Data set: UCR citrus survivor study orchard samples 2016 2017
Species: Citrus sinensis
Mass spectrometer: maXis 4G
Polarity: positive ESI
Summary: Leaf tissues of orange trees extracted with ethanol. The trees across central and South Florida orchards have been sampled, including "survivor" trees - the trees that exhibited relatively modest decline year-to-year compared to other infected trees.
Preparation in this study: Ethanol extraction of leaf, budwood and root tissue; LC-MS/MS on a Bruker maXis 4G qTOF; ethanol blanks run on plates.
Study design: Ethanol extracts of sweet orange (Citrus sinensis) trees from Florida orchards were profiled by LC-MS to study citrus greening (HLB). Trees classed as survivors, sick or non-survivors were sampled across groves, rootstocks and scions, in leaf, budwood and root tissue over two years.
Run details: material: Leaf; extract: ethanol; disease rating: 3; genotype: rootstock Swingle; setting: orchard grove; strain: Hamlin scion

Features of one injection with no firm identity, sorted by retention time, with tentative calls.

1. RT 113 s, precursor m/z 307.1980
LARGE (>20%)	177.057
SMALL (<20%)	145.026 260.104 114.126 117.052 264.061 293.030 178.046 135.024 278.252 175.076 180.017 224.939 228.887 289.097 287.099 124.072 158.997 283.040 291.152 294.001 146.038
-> Unknown.

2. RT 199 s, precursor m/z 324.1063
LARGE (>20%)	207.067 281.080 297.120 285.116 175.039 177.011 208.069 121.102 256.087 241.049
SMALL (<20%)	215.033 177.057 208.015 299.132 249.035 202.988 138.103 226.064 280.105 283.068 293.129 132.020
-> Small ions: 121.102 C9H13+.

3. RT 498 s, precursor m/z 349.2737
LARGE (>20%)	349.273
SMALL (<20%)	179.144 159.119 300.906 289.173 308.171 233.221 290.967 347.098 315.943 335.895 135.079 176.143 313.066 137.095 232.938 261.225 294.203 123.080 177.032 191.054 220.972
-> Tentative composition C22H37O3+.

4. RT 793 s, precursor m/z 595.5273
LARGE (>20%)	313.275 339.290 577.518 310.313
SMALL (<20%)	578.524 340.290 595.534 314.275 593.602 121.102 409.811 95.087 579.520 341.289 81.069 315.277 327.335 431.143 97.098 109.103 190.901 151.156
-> Losses from the precursor: H2O to 577.518. Small ions: 121.102 C9H13+. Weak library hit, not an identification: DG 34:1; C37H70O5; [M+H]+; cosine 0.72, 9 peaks.
